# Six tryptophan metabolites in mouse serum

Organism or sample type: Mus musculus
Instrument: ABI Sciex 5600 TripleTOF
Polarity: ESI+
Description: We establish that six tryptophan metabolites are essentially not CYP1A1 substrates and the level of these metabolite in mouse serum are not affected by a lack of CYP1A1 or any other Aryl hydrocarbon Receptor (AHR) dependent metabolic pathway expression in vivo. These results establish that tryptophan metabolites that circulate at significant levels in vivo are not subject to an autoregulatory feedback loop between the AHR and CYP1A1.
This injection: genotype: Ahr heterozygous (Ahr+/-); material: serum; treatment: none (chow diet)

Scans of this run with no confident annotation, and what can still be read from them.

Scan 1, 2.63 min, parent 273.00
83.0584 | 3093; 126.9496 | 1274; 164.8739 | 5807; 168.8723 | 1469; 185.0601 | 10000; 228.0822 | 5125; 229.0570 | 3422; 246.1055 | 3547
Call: Reads as inorganic or metal-containing ion. This scan alone may not settle the call. Confidence 0.78.

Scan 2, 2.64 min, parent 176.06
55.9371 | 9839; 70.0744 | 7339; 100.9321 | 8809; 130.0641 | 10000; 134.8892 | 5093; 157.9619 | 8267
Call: Reads as inorganic or metal-containing ion. This scan alone may not settle the call. Confidence 0.78.

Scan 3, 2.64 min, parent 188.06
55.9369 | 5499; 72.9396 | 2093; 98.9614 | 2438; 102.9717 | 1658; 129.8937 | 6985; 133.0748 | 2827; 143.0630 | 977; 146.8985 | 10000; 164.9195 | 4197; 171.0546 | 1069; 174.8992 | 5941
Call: Reads as inorganic or metal-containing ion. Confidence 0.80.

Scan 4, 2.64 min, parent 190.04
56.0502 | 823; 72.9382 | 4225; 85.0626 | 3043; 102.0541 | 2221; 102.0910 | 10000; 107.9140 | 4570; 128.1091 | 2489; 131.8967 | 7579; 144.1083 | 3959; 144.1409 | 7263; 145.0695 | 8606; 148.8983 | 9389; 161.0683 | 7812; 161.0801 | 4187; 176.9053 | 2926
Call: Reads as inorganic or metal-containing ion. This scan alone may not settle the call. Confidence 0.78.

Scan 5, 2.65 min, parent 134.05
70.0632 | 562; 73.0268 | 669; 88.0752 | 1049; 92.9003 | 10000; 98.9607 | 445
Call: Reads as inorganic or metal-containing ion. This scan alone may not settle the call. Confidence 0.78.

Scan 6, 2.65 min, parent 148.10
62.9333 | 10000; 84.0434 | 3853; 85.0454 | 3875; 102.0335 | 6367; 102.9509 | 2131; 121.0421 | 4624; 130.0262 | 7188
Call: Reads as inorganic or metal-containing ion. This scan alone may not settle the call. Confidence 0.78.

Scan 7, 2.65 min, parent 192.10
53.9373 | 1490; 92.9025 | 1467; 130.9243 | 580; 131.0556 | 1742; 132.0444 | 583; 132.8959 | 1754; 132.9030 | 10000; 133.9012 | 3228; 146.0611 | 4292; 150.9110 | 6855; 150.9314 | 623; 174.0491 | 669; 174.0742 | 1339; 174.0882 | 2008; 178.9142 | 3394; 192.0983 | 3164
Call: Reads as inorganic or metal-containing ion. Confidence 0.80.

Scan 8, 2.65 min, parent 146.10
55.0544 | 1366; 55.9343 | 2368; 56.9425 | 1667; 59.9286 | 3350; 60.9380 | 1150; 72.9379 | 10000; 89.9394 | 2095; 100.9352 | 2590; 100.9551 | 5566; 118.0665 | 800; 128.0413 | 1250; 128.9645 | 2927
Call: Reads as inorganic or metal-containing ion. Confidence 0.80.

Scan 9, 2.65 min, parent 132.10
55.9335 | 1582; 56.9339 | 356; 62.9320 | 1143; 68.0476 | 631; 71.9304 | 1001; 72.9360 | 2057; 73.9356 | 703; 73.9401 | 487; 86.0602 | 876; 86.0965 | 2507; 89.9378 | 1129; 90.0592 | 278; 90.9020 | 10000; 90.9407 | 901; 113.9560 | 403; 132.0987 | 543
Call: Small ions: 86.0965 C5H12N+, 86.0602 C4H8NO+. Commonly read as 86.0965 (leucine or isoleucine immonium), though other structures fit. The spectrum may be mixed.

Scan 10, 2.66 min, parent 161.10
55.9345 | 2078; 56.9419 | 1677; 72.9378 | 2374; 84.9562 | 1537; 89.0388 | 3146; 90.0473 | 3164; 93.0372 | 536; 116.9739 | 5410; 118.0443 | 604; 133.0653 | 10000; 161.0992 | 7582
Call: Reads as inorganic or metal-containing ion. This scan alone may not settle the call. Confidence 0.78.

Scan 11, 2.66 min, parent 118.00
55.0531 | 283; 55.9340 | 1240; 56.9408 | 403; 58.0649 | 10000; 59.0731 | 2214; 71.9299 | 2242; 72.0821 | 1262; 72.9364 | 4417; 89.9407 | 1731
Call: Reads as inorganic or metal-containing ion. Confidence 0.80.

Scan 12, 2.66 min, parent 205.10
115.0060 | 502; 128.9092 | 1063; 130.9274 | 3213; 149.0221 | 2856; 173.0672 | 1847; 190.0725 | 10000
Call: Reads as inorganic or metal-containing ion. This scan alone may not settle the call. Confidence 0.78. The spectrum may be mixed.

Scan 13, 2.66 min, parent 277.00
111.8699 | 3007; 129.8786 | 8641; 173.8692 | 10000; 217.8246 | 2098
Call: Reads as inorganic or metal-containing ion. Confidence 0.80.

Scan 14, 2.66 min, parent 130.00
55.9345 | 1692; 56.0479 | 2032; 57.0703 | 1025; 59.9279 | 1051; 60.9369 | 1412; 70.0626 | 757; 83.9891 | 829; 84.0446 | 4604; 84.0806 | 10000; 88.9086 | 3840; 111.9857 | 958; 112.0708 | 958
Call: Reads as inorganic or metal-containing ion. This scan alone may not settle the call. Confidence 0.78.

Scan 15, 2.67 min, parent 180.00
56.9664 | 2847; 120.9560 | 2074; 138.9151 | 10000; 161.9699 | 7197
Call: Reads as inorganic or metal-containing ion. This scan alone may not settle the call. Confidence 0.78.

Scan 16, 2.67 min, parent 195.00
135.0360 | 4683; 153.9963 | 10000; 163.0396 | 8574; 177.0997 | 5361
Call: Reads as inorganic or metal-containing ion. This scan alone may not settle the call. Confidence 0.78.

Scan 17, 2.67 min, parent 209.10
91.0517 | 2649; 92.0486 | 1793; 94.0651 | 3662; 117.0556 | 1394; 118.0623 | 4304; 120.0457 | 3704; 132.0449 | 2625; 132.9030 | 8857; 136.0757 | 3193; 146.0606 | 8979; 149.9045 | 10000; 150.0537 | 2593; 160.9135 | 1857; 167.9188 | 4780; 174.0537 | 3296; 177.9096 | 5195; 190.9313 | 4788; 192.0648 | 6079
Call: Reads as inorganic or metal-containing ion. This scan alone may not settle the call. Confidence 0.78. The spectrum may be mixed.

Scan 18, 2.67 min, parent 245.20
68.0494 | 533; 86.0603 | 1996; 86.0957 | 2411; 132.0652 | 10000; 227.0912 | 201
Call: Reads as inorganic or metal-containing ion. This scan alone may not settle the call. Confidence 0.78.

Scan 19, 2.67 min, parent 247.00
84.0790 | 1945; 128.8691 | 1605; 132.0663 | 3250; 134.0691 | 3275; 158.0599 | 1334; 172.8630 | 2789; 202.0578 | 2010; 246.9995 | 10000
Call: Reads as inorganic or metal-containing ion. This scan alone may not settle the call. Confidence 0.78.

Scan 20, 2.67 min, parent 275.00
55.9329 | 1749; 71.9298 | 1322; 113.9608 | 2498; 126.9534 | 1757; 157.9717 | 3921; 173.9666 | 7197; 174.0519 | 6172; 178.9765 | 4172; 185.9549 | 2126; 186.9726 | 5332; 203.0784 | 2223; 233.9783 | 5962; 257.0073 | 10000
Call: Reads as inorganic or metal-containing ion. This scan alone may not settle the call. Confidence 0.78.

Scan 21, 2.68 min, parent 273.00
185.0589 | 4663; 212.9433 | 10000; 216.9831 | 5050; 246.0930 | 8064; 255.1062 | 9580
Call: Reads as inorganic or metal-containing ion. This scan alone may not settle the call. Confidence 0.78.

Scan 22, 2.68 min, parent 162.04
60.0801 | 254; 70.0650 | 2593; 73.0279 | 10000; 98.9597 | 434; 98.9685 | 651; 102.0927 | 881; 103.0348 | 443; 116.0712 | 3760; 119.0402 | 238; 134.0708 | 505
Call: Not annotated.

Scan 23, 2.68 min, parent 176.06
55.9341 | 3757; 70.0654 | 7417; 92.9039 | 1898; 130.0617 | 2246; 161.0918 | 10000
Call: Reads as inorganic or metal-containing ion. This scan alone may not settle the call. Confidence 0.78.

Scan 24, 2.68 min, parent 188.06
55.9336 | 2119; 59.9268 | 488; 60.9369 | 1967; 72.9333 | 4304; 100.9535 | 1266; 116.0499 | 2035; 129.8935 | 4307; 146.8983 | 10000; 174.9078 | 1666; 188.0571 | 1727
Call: Reads as inorganic or metal-containing ion. Confidence 0.80.

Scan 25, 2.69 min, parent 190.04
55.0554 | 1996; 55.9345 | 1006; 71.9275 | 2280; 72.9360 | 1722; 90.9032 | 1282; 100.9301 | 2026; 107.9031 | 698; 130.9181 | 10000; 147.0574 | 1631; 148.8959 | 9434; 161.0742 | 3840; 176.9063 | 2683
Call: Reads as inorganic or metal-containing ion. This scan alone may not settle the call. Confidence 0.78.
